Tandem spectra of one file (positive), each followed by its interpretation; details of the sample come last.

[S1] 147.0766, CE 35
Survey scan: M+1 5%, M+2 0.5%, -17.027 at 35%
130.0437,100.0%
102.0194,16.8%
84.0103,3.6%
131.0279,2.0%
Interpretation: Tentative composition C5H11N2O3+. A better scan would help confirm this. Much of the strong signal is not assigned to this ion. Retention time: 6.0 min.

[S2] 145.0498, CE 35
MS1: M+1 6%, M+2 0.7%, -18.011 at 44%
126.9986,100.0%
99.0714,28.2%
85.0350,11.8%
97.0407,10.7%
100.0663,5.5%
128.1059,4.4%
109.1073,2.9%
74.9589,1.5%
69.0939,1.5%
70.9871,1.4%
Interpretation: Tentative composition C6H9O4+. Much of the strong signal is not assigned to this ion. Retention time: 6.4 min.

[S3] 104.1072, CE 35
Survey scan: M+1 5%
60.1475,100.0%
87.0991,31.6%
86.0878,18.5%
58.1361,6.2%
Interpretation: Tentative composition C5H14NO+. A better scan would help confirm this. Much of the strong signal is not assigned to this ion. Retention time: 6.2 min.

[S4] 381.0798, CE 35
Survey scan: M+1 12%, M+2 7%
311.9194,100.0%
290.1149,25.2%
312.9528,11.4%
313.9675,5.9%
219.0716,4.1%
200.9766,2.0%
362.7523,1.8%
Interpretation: Reads as inorganic or metal-containing ion. (p = 0.65). Retention time: 6.3 min.

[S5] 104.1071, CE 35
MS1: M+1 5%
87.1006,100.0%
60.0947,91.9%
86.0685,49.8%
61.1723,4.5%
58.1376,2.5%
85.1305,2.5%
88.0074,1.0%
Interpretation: Tentative composition C5H14NO+. A better scan would help confirm this. Much of the strong signal is not assigned to this ion. Retention time: 6.1 min.

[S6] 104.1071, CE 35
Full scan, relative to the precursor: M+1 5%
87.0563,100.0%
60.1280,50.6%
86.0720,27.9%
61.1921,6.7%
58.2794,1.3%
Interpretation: Tentative composition C5H14NO+. A better scan would help confirm this. Much of the strong signal is not assigned to this ion. Retention time: 6.0 min.

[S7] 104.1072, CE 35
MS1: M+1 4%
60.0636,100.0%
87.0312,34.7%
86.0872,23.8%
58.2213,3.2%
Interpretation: Tentative composition C5H14NO+. A better scan would help confirm this. Much of the strong signal is not assigned to this ion. Retention time: 6.2 min.

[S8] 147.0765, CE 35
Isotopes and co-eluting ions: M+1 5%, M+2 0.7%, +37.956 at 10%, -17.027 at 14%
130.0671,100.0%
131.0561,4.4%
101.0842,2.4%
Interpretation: Tentative composition C5H11N2O3+. A better scan would help confirm this. Much of the strong signal is not assigned to this ion. Retention time: 5.9 min.

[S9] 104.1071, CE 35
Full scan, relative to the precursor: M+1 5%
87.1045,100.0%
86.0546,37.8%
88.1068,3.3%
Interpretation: Tentative composition C5H14NO+. (p = 0.64). Retention time: 6.0 min.

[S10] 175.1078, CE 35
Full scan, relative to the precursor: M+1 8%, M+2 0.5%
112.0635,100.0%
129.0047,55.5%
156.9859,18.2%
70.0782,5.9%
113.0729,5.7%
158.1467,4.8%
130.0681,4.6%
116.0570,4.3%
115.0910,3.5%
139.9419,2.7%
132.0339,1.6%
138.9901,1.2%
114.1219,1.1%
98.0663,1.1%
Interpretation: Tentative composition C7H15N2O3+. A better scan would help confirm this. (p = 0.76). Retention time: 6.9 min.
Ranked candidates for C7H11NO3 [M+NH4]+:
ethyl (3R)-4-cyano-3-hydroxybutanoate, CCOC(=O)CC(O)CC#N 11%
something else 89%

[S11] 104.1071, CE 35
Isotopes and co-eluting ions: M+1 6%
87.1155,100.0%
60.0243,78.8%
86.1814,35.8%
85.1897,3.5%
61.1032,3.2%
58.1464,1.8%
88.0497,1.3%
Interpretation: Tentative composition C5H14NO+. A better scan would help confirm this. Much of the strong signal is not assigned to this ion. Retention time: 5.9 min.

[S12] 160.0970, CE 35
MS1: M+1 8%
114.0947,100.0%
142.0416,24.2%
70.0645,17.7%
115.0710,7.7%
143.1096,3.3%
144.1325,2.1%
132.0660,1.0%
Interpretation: Likely formula C7H13NO3 ([M+H]+, ion C7H14NO3+). Retention time: 6.5 min.

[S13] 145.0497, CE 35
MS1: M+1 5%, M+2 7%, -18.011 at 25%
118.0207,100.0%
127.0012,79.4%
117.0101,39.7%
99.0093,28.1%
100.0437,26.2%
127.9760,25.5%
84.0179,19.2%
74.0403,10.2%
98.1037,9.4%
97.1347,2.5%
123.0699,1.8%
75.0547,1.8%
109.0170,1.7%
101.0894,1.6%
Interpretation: Tentative composition C6H9O4+. A better scan would help confirm this. Much of the strong signal is not assigned to this ion. Retention time: 7.1 min.

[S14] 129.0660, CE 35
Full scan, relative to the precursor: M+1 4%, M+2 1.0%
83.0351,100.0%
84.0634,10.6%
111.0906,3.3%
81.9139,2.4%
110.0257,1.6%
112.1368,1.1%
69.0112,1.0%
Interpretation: Tentative composition C5H9N2O2+. A better scan would help confirm this. (p = 0.85). Retention time: 6.4 min.

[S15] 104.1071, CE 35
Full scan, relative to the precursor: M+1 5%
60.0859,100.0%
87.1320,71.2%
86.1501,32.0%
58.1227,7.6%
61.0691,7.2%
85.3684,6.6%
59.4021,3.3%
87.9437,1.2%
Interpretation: Tentative composition C5H14NO+. A better scan would help confirm this. Much of the strong signal is not assigned to this ion. Retention time: 5.9 min.

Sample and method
Listed for the study as a whole: Jatropha curcas, blank sample
MS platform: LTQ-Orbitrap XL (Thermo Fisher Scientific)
This injection: organism: Jatropha curcas; tissue: fruit; dev stage: stage 4; isolate: KDRI2022_SE15_JC0004
Study: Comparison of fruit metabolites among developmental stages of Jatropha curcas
